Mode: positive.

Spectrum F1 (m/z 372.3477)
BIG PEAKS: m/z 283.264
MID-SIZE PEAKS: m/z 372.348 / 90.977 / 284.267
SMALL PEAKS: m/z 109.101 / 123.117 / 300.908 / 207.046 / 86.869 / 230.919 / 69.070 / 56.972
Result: Best ion formula, uncertain: C22H46NO3+. A better scan would help confirm this. Estimated probability 0.75. Observed at 322 s.
Fragment ions: 69.070 = C5H9+; 109.101 = C8H13+; 123.117 = C9H15+; 283.264 = C18H35O2+ loss of C4H11NO; 372.348 = C22H46NO3+ (precursor)

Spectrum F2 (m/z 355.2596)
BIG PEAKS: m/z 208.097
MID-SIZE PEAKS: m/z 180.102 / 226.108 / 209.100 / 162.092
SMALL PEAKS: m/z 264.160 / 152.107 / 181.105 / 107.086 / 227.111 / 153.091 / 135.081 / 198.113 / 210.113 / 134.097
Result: Likely formula C19H31NO4 ([M+NH4]+, ion C19H35N2O4+). Much of the strong signal is not assigned to this ion. Observed at 343 s.

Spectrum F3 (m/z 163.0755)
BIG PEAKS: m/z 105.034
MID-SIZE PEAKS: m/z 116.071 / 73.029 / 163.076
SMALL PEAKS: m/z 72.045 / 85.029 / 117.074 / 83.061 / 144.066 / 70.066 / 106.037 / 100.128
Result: [M+H]+ of C10H10O2; best candidate, uncertain: Benzoylacetone, CC(=O)CC(=O)c1ccccc1. A better scan would help confirm this. Estimated probability 0.66. Observed at 325 s.
Ranked candidates for C10H10O2 [M+H]+: Benzoylacetone, CC(=O)CC(=O)c1ccccc1 0.66; something else 0.34
Fragment ions: 73.029 = C3H5O2+ loss of C7H6; 85.029 = C4H5O2+ loss of C6H6; 105.034 = C7H5O+ loss of C3H6O; 163.076 = C10H11O2+ (precursor)

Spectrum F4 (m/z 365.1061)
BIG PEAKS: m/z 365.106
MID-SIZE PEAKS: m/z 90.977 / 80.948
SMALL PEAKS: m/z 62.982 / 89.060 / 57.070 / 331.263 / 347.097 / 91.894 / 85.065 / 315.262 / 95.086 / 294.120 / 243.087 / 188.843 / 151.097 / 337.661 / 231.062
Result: Best ion formula, uncertain: C12H22NaO11+. A better scan would help confirm this. Observed at 338 s.

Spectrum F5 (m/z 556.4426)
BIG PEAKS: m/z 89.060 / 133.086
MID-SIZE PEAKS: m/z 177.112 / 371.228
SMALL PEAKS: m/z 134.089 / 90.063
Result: [M+NH4]+ of C28H58O9; probably Octaethylene glycol monododecyl ether, CCCCCCCCCCCCOCCOCCOCCOCCOCCOCCOCCOCCO or a near isomer. Estimated probability 0.74. Observed at 341 s.
Ranked candidates for C28H58O9 [M+NH4]+: Octaethylene glycol monododecyl ether, CCCCCCCCCCCCOCCOCCOCCOCCOCCOCCOCCOCCO 0.74; something else 0.26
Fragment ions: 89.060 = C4H9O2+; 133.086 = C6H13O3+; 177.112 = C8H17O4+; 371.228 = C16H35O9+

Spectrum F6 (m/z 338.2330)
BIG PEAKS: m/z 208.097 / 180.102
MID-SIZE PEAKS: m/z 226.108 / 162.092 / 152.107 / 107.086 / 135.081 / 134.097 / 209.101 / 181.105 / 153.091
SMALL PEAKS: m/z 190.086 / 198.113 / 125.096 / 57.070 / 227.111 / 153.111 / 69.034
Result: Likely formula C19H31NO4 ([M+H]+, ion C19H32NO4+). Estimated probability 0.89. Observed at 343 s.
Fragment ions: 57.070 = C4H9+; 107.086 = C8H11+; 125.096 = C8H13O+; 134.097 = C9H12N+; 135.081 = C9H11O+; 152.107 = C9H14NO+; 153.091 = C9H13O2+; 162.092 = C10H12NO+; 180.102 = C10H14NO2+; 198.113 = C10H16NO3+; 208.097 = C11H14NO3+; 226.108 = C11H16NO4+

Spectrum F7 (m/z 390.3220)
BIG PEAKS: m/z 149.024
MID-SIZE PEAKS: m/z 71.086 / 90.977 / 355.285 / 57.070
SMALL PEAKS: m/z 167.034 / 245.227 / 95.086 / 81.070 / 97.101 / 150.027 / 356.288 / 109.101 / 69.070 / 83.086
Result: Likely formula C21H40O5 ([M+NH4]+, ion C21H44NO5+). Observed at 336 s.

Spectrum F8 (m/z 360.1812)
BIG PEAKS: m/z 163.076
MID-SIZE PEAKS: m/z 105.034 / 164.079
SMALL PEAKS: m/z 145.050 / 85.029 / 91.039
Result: [M+NH4]+ of C20H22O5; best candidate, uncertain: Di(propylene glycol) dibenzoate, CC(COCC(C)OC(=O)c1ccccc1)OC(=O)c1ccccc1. Class: Benzene and substituted derivatives. Estimated probability 0.62. Observed at 323 s.
Ranked candidates for C20H22O5 [M+NH4]+: Di(propylene glycol) dibenzoate, CC(COCC(C)OC(=O)c1ccccc1)OC(=O)c1ccccc1 0.62; 2-(2-benzoyloxypropoxy)propyl benzoate, CC(COC(=O)c1ccccc1)OCC(C)OC(=O)c1ccccc1 0.14; 2-(1-benzoyloxypropan-2-yloxy)propyl benzoate, CC(COC(=O)c1ccccc1)OC(C)COC(=O)c1ccccc1 0.06; 3-(3-benzoyloxypropoxy)propyl benzoate, O=C(OCCCOCCCOC(=O)c1ccccc1)c1ccccc1 0.04; something else 0.14
Fragment ions: 85.029 = C4H5O2+; 105.034 = C7H5O+; 145.050 = C6H9O4+; 163.076 = C10H11O2+

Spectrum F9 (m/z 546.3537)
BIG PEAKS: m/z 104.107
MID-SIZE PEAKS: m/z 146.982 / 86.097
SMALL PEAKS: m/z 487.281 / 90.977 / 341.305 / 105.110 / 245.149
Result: Likely formula C26H54NO7P ([M+Na]+, ion C26H54NNaO7P+). Estimated probability 0.97. Observed at 336 s.
Fragment ions: 86.097 = C5H12N+; 104.107 = C5H14NO+; 146.982 = C2H5NaO4P+; 341.305 = C21H41O3+; 487.281 = C23H45NaO7P+ loss of C3H9N

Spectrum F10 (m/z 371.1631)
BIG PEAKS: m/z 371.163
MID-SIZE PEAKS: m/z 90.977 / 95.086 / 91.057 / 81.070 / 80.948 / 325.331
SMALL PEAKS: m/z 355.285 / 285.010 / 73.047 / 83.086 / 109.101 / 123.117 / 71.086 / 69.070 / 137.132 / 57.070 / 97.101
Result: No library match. No confident formula. By mass alone: 137.132 C10H17+, 123.117 C9H15+, 109.101 C8H13+, 97.101 C7H13+, 95.086 C7H11+, 83.086 C6H11+, 81.070 C6H9+, 71.086 C5H11+, 69.070 C5H9+, 57.070 C4H9+. Observed at 335 s.

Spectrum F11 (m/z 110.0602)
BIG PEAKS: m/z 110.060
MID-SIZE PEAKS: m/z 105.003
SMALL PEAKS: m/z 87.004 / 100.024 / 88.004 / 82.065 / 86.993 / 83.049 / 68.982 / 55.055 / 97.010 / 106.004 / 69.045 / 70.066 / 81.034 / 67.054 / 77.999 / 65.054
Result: The ion is C6H8NO+. A better scan would help confirm this. Observed at 328 s.

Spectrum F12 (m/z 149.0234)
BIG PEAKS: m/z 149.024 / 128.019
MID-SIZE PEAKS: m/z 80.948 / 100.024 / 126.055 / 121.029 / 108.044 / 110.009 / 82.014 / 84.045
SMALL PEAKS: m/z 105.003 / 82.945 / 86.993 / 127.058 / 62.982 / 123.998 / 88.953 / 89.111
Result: The ion is C8H5O3+. A better scan would help confirm this. Much of the strong signal is not assigned to this ion. Observed at 335 s.

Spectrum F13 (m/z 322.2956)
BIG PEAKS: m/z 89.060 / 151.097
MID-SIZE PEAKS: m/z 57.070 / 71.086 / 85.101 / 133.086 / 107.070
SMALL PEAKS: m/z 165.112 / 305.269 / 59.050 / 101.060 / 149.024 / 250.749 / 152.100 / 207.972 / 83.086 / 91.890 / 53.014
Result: [M+NH4]+ of C17H36O4; probably 2-[2-(2-undecoxyethoxy)ethoxy]ethanol, CCCCCCCCCCCOCCOCCOCCO or a near isomer. Estimated probability 0.72. Observed at 333 s.
Ranked candidates for C17H36O4 [M+NH4]+: 2-[2-(2-undecoxyethoxy)ethoxy]ethanol, CCCCCCCCCCCOCCOCCOCCO 0.72; something else 0.28
Fragment ions: 57.070 = C4H9+; 59.050 = C3H7O+; 71.086 = C5H11+; 83.086 = C6H11+; 85.101 = C6H13+; 101.060 = C5H9O2+; 107.070 = C4H11O3+; 151.097 = C6H15O4+; 165.112 = C7H17O4+; 305.269 = C17H37O4+ loss of NH3

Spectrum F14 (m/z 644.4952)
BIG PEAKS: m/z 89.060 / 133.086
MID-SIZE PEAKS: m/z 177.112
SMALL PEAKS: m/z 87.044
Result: Likely formula C32H66O11 ([M+NH4]+, ion C32H70NO11+). Class: Organooxygen compounds. Estimated probability 0.86. Observed at 339 s.
Ranked candidates for C32H66O11 [M+NH4]+: CCCCCCCCCCCCOCCOCCOCCOCCOCCOCCOCCOCCOCCOCCO 0.37; CC(C)CC(C)CC(CC(C)C)OCCOCCOCCOCCOCCOCCOCCOCCOCCOCCO 0.06; CCCCCCCCCCC(C)OCCOCCOCCOCCOCCOCCOCCOCCOCCOCCO (in silico) 0.04; something else 0.53
Fragment ions: 87.044 = C4H7O2+; 89.060 = C4H9O2+; 133.086 = C6H13O3+; 177.112 = C8H17O4+

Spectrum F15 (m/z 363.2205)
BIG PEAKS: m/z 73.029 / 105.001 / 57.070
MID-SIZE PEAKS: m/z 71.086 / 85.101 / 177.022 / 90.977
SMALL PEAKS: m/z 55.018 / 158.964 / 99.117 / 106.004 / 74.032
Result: Best ion formula, uncertain: C18H35O5S+. Estimated probability 0.80. Observed at 323 s.
Ranked candidates for C18H34O5S [M+H]+: CCCCCCCCCCCCOC(=O)CCS(=O)CCC(=O)O (in silico) 0.17; something else 0.83
Fragment ions: 55.018 = C3H3O+; 57.070 = C4H9+; 71.086 = C5H11+; 73.029 = C3H5O2+; 85.101 = C6H13+; 105.001 = C3H5O2S+; 177.022 = C6H9O4S+

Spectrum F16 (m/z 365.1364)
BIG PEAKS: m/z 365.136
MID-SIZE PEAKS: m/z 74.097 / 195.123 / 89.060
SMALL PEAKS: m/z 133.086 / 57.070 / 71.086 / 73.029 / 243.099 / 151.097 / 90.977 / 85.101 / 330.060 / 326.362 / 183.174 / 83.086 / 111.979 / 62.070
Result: The ion is C20H22NaO5+. This ion alone may not settle the call. Estimated probability 0.97. Observed at 327 s.
Fragment ions: 57.070 = C4H9+; 71.086 = C5H11+; 73.029 = C3H5O2+; 83.086 = C6H11+; 85.101 = C6H13+; 111.979 = C4O4+•; 151.097 = C6H15O4+; 243.099 = C13H16NaO3+; 365.136 = C20H22NaO5+ (precursor)

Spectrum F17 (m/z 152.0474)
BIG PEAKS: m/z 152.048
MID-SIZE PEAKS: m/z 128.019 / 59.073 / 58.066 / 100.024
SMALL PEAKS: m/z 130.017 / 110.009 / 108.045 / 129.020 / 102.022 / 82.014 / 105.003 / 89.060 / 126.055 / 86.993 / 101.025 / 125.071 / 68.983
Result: Best ion formula, uncertain: C6H11KNO+. This ion alone may not settle the call. Observed at 330 s.

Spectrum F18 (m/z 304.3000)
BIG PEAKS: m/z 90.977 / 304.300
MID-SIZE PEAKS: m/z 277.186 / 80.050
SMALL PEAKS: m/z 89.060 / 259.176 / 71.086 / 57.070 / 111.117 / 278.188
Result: The ion is C21H38N+. A better scan would help confirm this. Much of the strong signal is not assigned to this ion. Observed at 334 s.

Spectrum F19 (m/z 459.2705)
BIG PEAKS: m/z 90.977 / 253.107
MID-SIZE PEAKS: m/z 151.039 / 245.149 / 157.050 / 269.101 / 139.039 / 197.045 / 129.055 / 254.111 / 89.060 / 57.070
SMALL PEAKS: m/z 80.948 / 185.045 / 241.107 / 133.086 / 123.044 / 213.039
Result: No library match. No confident formula. By mass alone: 157.050 C7H9O4+, 139.039 C7H7O3+, 133.086 C6H13O3+, 129.055 C6H9O3+, 123.044 C7H7O2+, 89.060 C4H9O2+, 57.070 C4H9+. Observed at 337 s.

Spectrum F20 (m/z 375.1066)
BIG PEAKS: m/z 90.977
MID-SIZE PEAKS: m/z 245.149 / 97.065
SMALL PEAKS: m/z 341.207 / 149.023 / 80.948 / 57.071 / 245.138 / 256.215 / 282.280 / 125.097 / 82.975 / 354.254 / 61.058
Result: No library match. No confident formula. By mass alone: 125.097 C8H13O+, 97.065 C6H9O+. Observed at 338 s.

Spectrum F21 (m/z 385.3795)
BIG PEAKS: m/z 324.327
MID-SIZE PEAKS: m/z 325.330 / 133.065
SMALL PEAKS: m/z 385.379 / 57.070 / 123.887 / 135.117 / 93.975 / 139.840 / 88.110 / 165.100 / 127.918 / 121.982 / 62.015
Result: Tentatively N,N-dimethyl-3-(octadecanoylamino)propan-1-amine oxide, CCCCCCCCCCCCCCCCCC(=O)NCCC[N+](C)(C)[O-] or a related isomer (C23H48N2O2, [M+H]+). Class: Fatty Acyls. Estimated probability 0.57. Observed at 328 s.
Ranked candidates for C23H48N2O2 [M+H]+: N,N-dimethyl-3-(octadecanoylamino)propan-1-amine oxide, CCCCCCCCCCCCCCCCCC(=O)NCCC[N+](C)(C)[O-] 0.57; CC(C)CCCCCCCCCCCCCCC(=O)NCCC[N+](C)(C)[O-] 0.05; something else 0.38
Fragment ions: 57.070 = C4H9+; 135.117 = C10H15+; 324.327 = C21H42NO+ loss of C2H7NO; 385.379 = C23H49N2O2+ (precursor)

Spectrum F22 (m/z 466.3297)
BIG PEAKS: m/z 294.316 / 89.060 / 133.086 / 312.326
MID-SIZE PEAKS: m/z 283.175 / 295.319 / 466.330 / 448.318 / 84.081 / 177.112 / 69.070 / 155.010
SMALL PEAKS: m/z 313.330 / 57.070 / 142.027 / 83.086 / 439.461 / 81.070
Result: A weak lead: LPE O-18:1, C23H48NO6P, [M+H]+. Estimated probability 0.62. Observed at 342 s.
Fragment ions: 57.070 = C4H9+; 69.070 = C5H9+; 81.070 = C6H9+; 83.086 = C6H11+; 84.081 = C5H10N+; 142.027 = C2H9NO4P+; 155.010 = C3H8O5P+; 294.316 = C20H40N+; 312.326 = C20H42NO+; 448.318 = C23H47NO5P+ loss of H2O; 466.330 = C23H49NO6P+ (precursor)

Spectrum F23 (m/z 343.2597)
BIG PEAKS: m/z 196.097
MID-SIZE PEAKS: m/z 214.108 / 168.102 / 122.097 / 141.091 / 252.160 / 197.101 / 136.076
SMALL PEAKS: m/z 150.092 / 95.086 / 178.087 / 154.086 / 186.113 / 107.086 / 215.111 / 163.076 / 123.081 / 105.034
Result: Likely formula C18H31NO4 ([M+NH4]+, ion C18H35N2O4+). Estimated probability 0.99. Observed at 332 s.
Fragment ions: 95.086 = C7H11+; 107.086 = C8H11+; 122.097 = C8H12N+; 123.081 = C8H11O+; 136.076 = C8H10NO+; 141.091 = C8H13O2+; 150.092 = C9H12NO+; 154.086 = C8H12NO2+; 163.076 = C10H11O2+; 168.102 = C9H14NO2+; 178.087 = C10H12NO2+; 186.113 = C9H16NO3+; 214.108 = C10H16NO4+

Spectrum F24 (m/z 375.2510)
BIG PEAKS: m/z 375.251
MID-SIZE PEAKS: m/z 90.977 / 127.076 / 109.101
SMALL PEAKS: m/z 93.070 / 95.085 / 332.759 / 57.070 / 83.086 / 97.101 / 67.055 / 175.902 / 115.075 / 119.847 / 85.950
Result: The ion is C21H36NaO4+. This ion alone may not settle the call. Estimated probability 0.91. Observed at 344 s.
Fragment ions: 57.070 = C4H9+; 67.055 = C5H7+; 83.086 = C6H11+; 93.070 = C7H9+; 95.085 = C7H11+; 97.101 = C7H13+; 109.101 = C8H13+; 115.075 = C6H11O2+; 127.076 = C7H11O2+; 375.251 = C21H36NaO4+ (precursor)

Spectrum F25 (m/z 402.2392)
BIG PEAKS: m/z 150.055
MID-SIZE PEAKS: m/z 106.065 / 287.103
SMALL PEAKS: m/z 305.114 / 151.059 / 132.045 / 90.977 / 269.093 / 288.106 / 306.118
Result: Likely formula C22H28N2O4 ([M+NH4]+, ion C22H32N3O4+). Class: Benzene and substituted derivatives. Estimated probability 0.82. Observed at 326 s.
Ranked candidates for C22H28N2O4 [M+NH4]+: CC(C)OC(=O)Nc1ccc(Cc2ccc(NC(=O)OC(C)(C)C)cc2)cc1 (in silico) 0.17; something else 0.83
Fragment ions: 106.065 = C7H8N+; 132.045 = C8H6NO+; 150.055 = C8H8NO2+; 287.103 = C15H15N2O4+

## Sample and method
Sample origin: Homo sapiens
Acquired on: Q Exactive
Sample: material: human milk
